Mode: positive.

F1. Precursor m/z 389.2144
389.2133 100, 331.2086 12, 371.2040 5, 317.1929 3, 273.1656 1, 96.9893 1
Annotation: C17H34NaO8+; most likely C17H34O8 as [M+Na]+. No structure assigned. A better scan would help confirm this. Estimated probability 0.83. It comes off at 546 s.
Possible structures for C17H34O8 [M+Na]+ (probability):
CCCCOCCOCCOCCOCCOCCOCCC(=O)O (0.19)
CC(O)COC(C)COC(C)COC(C)COC(C)COCC(=O)O (in silico) (0.05)
not listed (0.76)
Annotated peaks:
96.9893 C2H2NaO3+
317.1929 C14H30NaO6+ loss of C3H4O2
331.2086 C15H32NaO6+ loss of C2H2O2
371.2040 C17H32NaO7+ loss of H2O
389.2133 C17H34NaO8+ (precursor)

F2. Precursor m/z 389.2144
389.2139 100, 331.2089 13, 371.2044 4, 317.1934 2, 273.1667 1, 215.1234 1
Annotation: C17H34NaO8+; most likely C17H34O8 as [M+Na]+. No structure assigned. A better scan would help confirm this. Estimated probability 0.90. It comes off at 548 s.
Possible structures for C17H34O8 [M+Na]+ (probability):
CC(O)COC(C)COC(C)COC(C)COC(C)COCC(=O)O (in silico) (0.08)
CC(CO)OCC(C)OCC(C)OCC(C)OCC(C)OCC(=O)O (in silico) (0.06)
not listed (0.86)
Annotated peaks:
273.1667 C12H26NaO5+
317.1934 C14H30NaO6+ loss of C3H4O2
331.2089 C15H32NaO6+ loss of C2H2O2
371.2044 C17H32NaO7+ loss of H2O
389.2139 C17H34NaO8+ (precursor)

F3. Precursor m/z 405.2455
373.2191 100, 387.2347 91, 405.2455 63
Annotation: Neutral losses: H2O to 387.2347, CH4O to 373.2191. Formula candidates: C24H37O3S+ 0.84. If right, neutral C24H36O3S, [M+H]+. If C24H37O3S+: assigned ions: 387.2347 C24H35O2S+, 373.2191 C23H33O2S+. It comes off at 553 s.

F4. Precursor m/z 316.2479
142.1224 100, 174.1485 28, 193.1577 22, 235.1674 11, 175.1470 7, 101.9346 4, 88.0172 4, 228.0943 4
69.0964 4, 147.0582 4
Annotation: Low-mass fragments fit 174.1485 C9H20NO2+, 142.1224 C8H16NO+. Formula candidates: C17H34NO4+ 0.41. It comes off at 559 s.

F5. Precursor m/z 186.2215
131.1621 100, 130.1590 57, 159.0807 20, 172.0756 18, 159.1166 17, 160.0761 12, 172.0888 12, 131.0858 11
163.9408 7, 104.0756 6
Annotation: The ion is C12H28N+. Much of the strong signal is not assigned to this ion. It comes off at 568 s.

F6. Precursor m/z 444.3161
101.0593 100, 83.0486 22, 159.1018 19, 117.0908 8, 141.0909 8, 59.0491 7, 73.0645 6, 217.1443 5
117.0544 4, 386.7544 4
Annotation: C20H46NO9+; most likely C20H42O9 as [M+NH4]+. No structure assigned. Likely class: Organooxygen compounds. Estimated probability 0.85. It comes off at 570 s.
Annotated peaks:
59.0491 C3H7O+
73.0645 C4H9O+
83.0486 C5H7O+
101.0593 C5H9O2+
117.0544 C5H9O3+
117.0908 C6H13O2+
141.0909 C8H13O2+
159.1018 C8H15O3+

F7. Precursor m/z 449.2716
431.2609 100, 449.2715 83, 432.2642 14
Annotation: C20H42NaO9+; most likely C20H42O9 as [M+Na]+. No structure assigned. Likely class: Organooxygen compounds. Another ion of the same compound would help confirm this. Estimated probability 0.79. It comes off at 575 s.
Annotated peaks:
431.2609 C20H40NaO8+ loss of H2O
449.2715 C20H42NaO9+ (precursor)

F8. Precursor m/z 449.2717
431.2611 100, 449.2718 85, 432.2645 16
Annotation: C20H42NaO9+; most likely C20H42O9 as [M+Na]+. No structure assigned. Likely class: Organooxygen compounds. Another ion of the same compound would help confirm this. Estimated probability 0.79. It comes off at 577 s.
Annotated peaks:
431.2611 C20H40NaO8+ loss of H2O
449.2718 C20H42NaO9+ (precursor)

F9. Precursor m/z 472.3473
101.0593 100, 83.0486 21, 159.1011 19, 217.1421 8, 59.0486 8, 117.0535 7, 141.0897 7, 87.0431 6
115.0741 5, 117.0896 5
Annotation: Tentative composition C22H50NO9+. Estimated probability 0.53. It comes off at 578 s.
Annotated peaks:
59.0486 C3H7O+
83.0486 C5H7O+
87.0431 C4H7O2+
101.0593 C5H9O2+
117.0535 C5H9O3+
159.1011 C8H15O3+
217.1421 C11H21O4+

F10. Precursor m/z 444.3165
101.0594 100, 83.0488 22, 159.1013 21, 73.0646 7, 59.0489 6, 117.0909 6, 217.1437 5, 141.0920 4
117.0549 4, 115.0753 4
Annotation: C20H46NO9+; most likely C20H42O9 as [M+NH4]+. No structure assigned. Likely class: Organooxygen compounds. Estimated probability 0.85. It comes off at 579 s.
Annotated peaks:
59.0489 C3H7O+
73.0646 C4H9O+
83.0488 C5H7O+
101.0594 C5H9O2+
117.0549 C5H9O3+
117.0909 C6H13O2+
159.1013 C8H15O3+
217.1437 C11H21O4+

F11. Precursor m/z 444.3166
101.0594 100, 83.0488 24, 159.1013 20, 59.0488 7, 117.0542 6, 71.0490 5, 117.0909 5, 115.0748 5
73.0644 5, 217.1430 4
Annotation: C20H46NO9+; most likely C20H42O9 as [M+NH4]+. No structure assigned. Likely class: Organooxygen compounds. Estimated probability 0.85. It comes off at 581 s.
Annotated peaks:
59.0488 C3H7O+
71.0490 C4H7O+
73.0644 C4H9O+
83.0488 C5H7O+
101.0594 C5H9O2+
115.0748 C6H11O2+
117.0542 C5H9O3+
117.0909 C6H13O2+
159.1013 C8H15O3+

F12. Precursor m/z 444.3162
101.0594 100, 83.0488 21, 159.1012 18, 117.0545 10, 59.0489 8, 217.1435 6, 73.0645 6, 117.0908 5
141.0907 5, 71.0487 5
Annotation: C20H46NO9+; most likely C20H42O9 as [M+NH4]+. No structure assigned. Likely class: Organooxygen compounds. Estimated probability 0.85. It comes off at 588 s.
Annotated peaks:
59.0489 C3H7O+
71.0487 C4H7O+
73.0645 C4H9O+
83.0488 C5H7O+
101.0594 C5H9O2+
117.0545 C5H9O3+
117.0908 C6H13O2+
141.0907 C8H13O2+
159.1012 C8H15O3+
217.1435 C11H21O4+

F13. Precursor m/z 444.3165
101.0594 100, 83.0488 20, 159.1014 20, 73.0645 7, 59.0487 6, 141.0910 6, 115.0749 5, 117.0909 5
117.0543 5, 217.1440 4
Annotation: C20H46NO9+; most likely C20H42O9 as [M+NH4]+. No structure assigned. Estimated probability 0.85. It comes off at 590 s.
Annotated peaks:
59.0487 C3H7O+
73.0645 C4H9O+
83.0488 C5H7O+
101.0594 C5H9O2+
115.0749 C6H11O2+
117.0543 C5H9O3+
117.0909 C6H13O2+
141.0910 C8H13O2+
159.1014 C8H15O3+
217.1440 C11H21O4+

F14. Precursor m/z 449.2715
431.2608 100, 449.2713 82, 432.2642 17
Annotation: C20H42NaO9+; most likely C20H42O9 as [M+Na]+. No structure assigned. Another ion of the same compound would help confirm this. Estimated probability 0.79. It comes off at 593 s.
Annotated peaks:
431.2608 C20H40NaO8+ loss of H2O
449.2713 C20H42NaO9+ (precursor)

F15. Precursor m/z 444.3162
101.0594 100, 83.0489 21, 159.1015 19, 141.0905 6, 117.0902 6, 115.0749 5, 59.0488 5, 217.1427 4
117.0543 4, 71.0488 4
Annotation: C20H46NO9+; most likely C20H42O9 as [M+NH4]+. No structure assigned. Likely class: Organooxygen compounds. Estimated probability 0.85. It comes off at 597 s.
Annotated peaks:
59.0488 C3H7O+
71.0488 C4H7O+
83.0489 C5H7O+
101.0594 C5H9O2+
115.0749 C6H11O2+
117.0543 C5H9O3+
117.0902 C6H13O2+
141.0905 C8H13O2+
159.1015 C8H15O3+
217.1427 C11H21O4+

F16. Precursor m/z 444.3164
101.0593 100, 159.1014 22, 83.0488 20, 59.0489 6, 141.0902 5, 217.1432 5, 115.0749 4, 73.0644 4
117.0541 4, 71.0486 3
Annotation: C20H46NO9+; most likely C20H42O9 as [M+NH4]+. No structure assigned. Likely class: Organooxygen compounds. Estimated probability 0.85. It comes off at 599 s.
Annotated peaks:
59.0489 C3H7O+
83.0488 C5H7O+
101.0593 C5H9O2+
115.0749 C6H11O2+
141.0902 C8H13O2+
159.1014 C8H15O3+
217.1432 C11H21O4+

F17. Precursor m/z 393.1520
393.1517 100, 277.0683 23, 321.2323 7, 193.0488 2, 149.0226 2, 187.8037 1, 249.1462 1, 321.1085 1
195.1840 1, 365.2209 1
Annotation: Tentative composition C18H26NaO8+. A better scan would help confirm this. Estimated probability 0.81. It comes off at 615 s.
Annotated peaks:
149.0226 C8H5O3+
193.0488 C10H9O4+
249.1462 C13H22NaO3+
277.0683 C12H14NaO6+
393.1517 C18H26NaO8+ (precursor)

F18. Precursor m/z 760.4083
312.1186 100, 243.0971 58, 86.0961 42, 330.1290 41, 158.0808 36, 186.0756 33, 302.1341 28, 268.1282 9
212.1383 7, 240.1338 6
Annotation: Tentative composition C33H58N7O13+. Estimated probability 0.77. It comes off at 623 s.
Annotated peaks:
86.0961 C5H12N+
158.0808 C7H12NO3+
186.0756 C8H12NO4+
212.1383 C10H18N3O2+
240.1338 C11H18N3O3+
243.0971 C10H15N2O5+
268.1282 C12H18N3O4+
302.1341 C12H20N3O6+
312.1186 C13H18N3O6+
330.1290 C13H20N3O7+

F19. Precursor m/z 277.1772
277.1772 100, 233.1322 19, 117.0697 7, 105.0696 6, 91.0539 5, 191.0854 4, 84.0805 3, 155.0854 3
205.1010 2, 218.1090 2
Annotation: Low-mass fragments fit 84.0805 C5H10N+. It comes off at 625 s.

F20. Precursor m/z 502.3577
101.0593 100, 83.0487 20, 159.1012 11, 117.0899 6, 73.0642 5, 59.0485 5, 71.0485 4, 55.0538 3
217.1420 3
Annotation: Tentative composition C23H52NO10+. Estimated probability 0.72. It comes off at 650 s.
Annotated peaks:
59.0485 C3H7O+
73.0642 C4H9O+
83.0487 C5H7O+
101.0593 C5H9O2+
117.0899 C6H13O2+
159.1012 C8H15O3+

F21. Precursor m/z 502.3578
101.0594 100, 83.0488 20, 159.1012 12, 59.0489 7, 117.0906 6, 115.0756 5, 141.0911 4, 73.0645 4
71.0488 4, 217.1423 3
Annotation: Tentative composition C23H52NO10+. Estimated probability 0.72. It comes off at 657 s.
Annotated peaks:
59.0489 C3H7O+
71.0488 C4H7O+
73.0645 C4H9O+
83.0488 C5H7O+
101.0594 C5H9O2+
115.0756 C6H11O2+
117.0906 C6H13O2+
141.0911 C8H13O2+
159.1012 C8H15O3+

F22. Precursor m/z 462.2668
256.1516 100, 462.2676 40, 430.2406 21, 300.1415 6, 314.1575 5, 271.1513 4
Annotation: Tentative composition C20H41NNaO9+. Another ion of the same compound would help confirm this. Estimated probability 0.84. It comes off at 661 s.
Annotated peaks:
256.1516 C11H23NNaO4+
271.1513 C12H24NaO5+
300.1415 C12H23NNaO6+
314.1575 C13H25NNaO6+
430.2406 C19H37NNaO8+ loss of CH4O
462.2676 C20H41NNaO9+ (precursor)

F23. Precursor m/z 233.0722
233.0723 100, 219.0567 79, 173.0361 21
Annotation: [M+H]+ of C13H13O2P, probably [methoxy(phenyl)phosphoryl]benzene, COP(=O)(c1ccccc1)c1ccccc1. Estimated probability 0.71. It comes off at 667 s.
Possible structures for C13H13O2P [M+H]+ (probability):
[methoxy(phenyl)phosphoryl]benzene, COP(=O)(c1ccccc1)c1ccccc1 (0.71)
not listed (0.29)
Annotated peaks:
219.0567 C12H12O2P+ loss of CH2
233.0723 C13H14O2P+ (precursor)

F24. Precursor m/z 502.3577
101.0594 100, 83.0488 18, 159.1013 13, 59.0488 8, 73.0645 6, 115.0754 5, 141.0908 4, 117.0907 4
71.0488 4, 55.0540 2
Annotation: Tentative composition C23H52NO10+. Estimated probability 0.72. It comes off at 668 s.
Annotated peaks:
59.0488 C3H7O+
73.0645 C4H9O+
83.0488 C5H7O+
101.0594 C5H9O2+
115.0754 C6H11O2+
117.0907 C6H13O2+
141.0908 C8H13O2+
159.1013 C8H15O3+

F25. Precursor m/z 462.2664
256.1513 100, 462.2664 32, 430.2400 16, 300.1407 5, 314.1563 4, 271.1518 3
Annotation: Tentative composition C20H41NNaO9+. Another ion of the same compound would help confirm this. Estimated probability 0.81. It comes off at 669 s.
Annotated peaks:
256.1513 C11H23NNaO4+
300.1407 C12H23NNaO6+
314.1563 C13H25NNaO6+
430.2400 C19H37NNaO8+ loss of CH4O
462.2664 C20H41NNaO9+ (precursor)

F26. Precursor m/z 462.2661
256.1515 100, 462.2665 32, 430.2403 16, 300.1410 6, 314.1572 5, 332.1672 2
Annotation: Tentative composition C20H41NNaO9+. Another ion of the same compound would help confirm this. Estimated probability 0.61. It comes off at 670 s.
Annotated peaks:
256.1515 C11H23NNaO4+
300.1410 C12H23NNaO6+
314.1572 C13H25NNaO6+
430.2403 C19H37NNaO8+ loss of CH4O
462.2665 C20H41NNaO9+ (precursor)

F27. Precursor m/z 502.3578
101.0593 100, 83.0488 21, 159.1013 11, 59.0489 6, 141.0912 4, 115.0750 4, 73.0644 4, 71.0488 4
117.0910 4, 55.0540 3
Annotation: Tentative composition C23H52NO10+. Estimated probability 0.72. It comes off at 675 s.
Annotated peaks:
59.0489 C3H7O+
73.0644 C4H9O+
83.0488 C5H7O+
101.0593 C5H9O2+
115.0750 C6H11O2+
141.0912 C8H13O2+
159.1013 C8H15O3+

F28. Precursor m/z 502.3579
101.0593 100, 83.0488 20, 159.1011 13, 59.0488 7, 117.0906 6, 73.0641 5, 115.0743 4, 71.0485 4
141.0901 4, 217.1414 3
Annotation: Tentative composition C23H52NO10+. Estimated probability 0.72. It comes off at 679 s.
Annotated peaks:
59.0488 C3H7O+
71.0485 C4H7O+
73.0641 C4H9O+
83.0488 C5H7O+
101.0593 C5H9O2+
115.0743 C6H11O2+
117.0906 C6H13O2+
159.1011 C8H15O3+

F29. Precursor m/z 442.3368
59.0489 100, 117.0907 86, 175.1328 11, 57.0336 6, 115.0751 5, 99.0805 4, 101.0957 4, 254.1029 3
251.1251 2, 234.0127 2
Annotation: [M+NH4]+ of C21H44O8, probably PPG (7), CC(O)COC(C)COC(C)COC(C)COC(C)COC(C)COC(C)CO. Likely class: Organooxygen compounds. Estimated probability 0.85. It comes off at 681 s.
Possible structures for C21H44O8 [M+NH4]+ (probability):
PPG (7), CC(O)COC(C)COC(C)COC(C)COC(C)COC(C)COC(C)CO (0.85)
CC(O)COCC(C)OCC(C)OCC(C)OCC(C)OCC(C)OCC(C)O (0.03)
not listed (0.12)
Annotated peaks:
57.0336 C3H5O+
59.0489 C3H7O+
99.0805 C6H11O+
101.0957 C6H13O+
115.0751 C6H11O2+
117.0907 C6H13O2+
175.1328 C9H19O3+

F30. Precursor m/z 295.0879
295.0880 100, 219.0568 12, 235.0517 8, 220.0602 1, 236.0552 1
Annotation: [M+H]+ of C18H15O2P; a weak lead is O=P(Oc1ccccc1)(c1ccccc1)c1ccccc1 or something close to it. Likely class: Benzene and substituted derivatives. Estimated probability 0.52. It comes off at 681 s.
Possible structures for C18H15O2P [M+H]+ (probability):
O=P(Oc1ccccc1)(c1ccccc1)c1ccccc1 (0.42)
not listed (0.58)
Annotated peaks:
219.0568 C12H12O2P+ loss of C6H4
295.0880 C18H16O2P+ (precursor)

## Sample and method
Source given for the study: environmental samples
MS platform: Q Exactive
Preparation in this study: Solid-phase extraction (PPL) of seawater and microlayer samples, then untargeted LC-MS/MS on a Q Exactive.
Run details: setting: seaspray mesocosm; material: filter; extract: solid-phase extraction (PPL)
Data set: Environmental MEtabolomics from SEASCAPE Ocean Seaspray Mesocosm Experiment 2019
